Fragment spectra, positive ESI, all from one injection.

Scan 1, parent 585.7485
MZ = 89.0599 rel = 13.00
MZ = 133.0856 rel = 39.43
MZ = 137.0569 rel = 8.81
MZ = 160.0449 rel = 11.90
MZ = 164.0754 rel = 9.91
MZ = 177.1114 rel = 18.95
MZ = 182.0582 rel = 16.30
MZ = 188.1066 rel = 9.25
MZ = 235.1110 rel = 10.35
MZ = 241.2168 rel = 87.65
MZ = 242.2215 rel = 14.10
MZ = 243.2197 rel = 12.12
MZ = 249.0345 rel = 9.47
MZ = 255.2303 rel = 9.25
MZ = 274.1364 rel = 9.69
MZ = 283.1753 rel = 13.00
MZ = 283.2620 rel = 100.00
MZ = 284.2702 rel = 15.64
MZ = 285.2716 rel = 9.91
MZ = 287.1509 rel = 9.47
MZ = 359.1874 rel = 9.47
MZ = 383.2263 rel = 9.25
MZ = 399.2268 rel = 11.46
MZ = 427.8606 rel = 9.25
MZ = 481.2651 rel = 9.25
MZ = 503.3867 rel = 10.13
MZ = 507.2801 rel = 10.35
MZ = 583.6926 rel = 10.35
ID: Fragments with one fitting formula: 89.0599 C4H9O2+. No formula scored well. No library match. RT 394 s.

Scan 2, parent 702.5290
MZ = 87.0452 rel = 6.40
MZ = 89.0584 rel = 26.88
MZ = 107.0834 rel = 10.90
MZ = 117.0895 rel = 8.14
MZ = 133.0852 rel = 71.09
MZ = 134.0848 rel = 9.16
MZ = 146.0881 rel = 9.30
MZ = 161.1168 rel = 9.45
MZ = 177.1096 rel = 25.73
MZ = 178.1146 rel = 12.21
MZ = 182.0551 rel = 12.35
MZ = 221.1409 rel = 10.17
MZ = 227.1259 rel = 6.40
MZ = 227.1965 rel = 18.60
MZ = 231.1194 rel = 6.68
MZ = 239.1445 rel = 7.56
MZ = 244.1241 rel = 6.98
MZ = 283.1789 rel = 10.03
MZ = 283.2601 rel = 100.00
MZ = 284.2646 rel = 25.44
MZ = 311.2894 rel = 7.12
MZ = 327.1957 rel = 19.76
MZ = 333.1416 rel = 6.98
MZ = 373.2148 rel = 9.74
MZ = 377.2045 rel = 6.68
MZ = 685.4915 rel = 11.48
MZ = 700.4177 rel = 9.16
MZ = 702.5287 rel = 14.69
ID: Fragments with one fitting formula: 87.0452 C4H7O2+. No formula scored well. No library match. RT 401 s.

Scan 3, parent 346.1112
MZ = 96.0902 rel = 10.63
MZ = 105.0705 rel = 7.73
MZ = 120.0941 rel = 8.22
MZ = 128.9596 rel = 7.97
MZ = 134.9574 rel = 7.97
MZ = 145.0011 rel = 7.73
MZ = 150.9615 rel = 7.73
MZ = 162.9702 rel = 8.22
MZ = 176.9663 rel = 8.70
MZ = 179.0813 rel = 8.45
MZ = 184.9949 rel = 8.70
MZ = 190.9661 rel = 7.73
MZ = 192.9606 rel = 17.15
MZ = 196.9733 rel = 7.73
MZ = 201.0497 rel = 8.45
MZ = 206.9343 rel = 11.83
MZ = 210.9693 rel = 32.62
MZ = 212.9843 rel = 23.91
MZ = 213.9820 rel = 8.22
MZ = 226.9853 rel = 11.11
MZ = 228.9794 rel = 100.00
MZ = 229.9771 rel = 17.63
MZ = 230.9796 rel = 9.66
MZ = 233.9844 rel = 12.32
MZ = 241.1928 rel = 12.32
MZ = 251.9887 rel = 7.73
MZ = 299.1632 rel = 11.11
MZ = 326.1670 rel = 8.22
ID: Fragments with one fitting formula: 105.0705 C8H9+. No formula scored well. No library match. RT 437 s.

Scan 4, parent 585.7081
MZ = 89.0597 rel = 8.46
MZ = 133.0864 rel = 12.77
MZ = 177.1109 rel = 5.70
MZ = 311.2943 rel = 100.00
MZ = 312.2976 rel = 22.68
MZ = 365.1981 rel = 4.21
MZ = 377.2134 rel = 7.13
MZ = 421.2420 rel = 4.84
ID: Fragments with one fitting formula: 133.0864 C6H13O3+, 89.0597 C4H9O2+. No formula scored well. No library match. RT 456 s.

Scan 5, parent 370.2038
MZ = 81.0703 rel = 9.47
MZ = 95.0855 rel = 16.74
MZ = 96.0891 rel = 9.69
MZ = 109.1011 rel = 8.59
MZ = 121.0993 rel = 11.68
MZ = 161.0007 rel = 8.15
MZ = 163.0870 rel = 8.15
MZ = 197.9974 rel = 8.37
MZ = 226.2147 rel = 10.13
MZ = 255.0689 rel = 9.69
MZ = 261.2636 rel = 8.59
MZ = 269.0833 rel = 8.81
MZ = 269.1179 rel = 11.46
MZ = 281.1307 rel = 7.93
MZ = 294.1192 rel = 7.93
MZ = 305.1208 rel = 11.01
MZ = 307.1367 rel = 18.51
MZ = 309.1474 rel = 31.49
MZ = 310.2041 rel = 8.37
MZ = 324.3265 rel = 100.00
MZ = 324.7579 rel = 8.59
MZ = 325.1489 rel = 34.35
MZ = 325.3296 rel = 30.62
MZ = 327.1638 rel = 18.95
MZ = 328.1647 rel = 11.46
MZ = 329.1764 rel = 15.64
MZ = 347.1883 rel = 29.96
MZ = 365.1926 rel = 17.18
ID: Fragments with one fitting formula: 109.1011 C8H13+, 95.0855 C7H11+, 81.0703 C6H9+. No formula scored well. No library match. RT 457 s.

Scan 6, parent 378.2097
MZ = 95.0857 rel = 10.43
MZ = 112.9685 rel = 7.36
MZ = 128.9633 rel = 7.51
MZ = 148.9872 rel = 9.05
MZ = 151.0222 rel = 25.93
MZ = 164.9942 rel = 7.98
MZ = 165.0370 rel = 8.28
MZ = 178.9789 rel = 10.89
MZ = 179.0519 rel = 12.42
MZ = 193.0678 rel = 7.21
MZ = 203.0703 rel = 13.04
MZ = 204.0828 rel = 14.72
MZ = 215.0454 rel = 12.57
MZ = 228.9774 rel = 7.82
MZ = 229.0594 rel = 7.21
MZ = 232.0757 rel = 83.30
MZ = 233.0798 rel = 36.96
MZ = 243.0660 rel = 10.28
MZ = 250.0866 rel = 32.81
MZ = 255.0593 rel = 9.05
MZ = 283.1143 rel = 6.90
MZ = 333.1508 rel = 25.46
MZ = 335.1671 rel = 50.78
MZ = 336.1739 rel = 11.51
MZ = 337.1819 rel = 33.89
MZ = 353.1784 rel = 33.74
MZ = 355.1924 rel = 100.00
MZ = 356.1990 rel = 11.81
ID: Neutral losses: C2H7N to 333.1508. Fragments with one fitting formula: 95.0857 C7H11+. No formula scored well. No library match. RT 463 s.

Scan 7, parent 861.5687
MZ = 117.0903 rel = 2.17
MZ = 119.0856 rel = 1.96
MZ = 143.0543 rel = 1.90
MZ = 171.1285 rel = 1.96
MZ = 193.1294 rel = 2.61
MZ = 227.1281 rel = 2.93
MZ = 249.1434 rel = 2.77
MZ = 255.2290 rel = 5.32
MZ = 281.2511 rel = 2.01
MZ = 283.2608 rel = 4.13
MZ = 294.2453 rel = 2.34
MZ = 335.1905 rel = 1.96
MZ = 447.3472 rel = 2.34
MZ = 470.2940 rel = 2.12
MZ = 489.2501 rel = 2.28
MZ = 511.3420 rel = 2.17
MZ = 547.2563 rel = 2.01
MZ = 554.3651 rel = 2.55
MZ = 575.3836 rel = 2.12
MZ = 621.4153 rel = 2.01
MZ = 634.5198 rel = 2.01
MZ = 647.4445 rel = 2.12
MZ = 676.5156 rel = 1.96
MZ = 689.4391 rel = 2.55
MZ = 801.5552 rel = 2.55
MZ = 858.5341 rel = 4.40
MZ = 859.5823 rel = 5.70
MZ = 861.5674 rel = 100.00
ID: Best ion formula, uncertain: C44H86KO13+. This ion alone may not settle the call. RT 527 s.

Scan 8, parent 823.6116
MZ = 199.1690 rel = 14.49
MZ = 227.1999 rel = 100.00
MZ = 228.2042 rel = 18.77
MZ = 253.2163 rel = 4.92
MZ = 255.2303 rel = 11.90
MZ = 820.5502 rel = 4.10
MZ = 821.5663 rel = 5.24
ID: Best ion formula, uncertain: C44H87O13+. This ion alone may not settle the call. Estimated probability 0.71. RT 527 s.
Peak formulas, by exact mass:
  253.2163 = C16H29O2+
  227.1999 = C14H27O2+
  199.1690 = C12H23O2+

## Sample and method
Organism or sample type: Homo sapiens
MS platform: maXis
Preparation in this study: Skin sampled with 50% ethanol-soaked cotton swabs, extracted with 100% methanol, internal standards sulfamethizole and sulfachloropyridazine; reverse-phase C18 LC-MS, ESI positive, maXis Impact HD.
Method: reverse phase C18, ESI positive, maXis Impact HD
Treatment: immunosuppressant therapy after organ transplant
Material: face skin swab
Clinical group: transplant recipients, chronic illness
Extract: methanol 100%
Time: lab visit
Side: Right
Project: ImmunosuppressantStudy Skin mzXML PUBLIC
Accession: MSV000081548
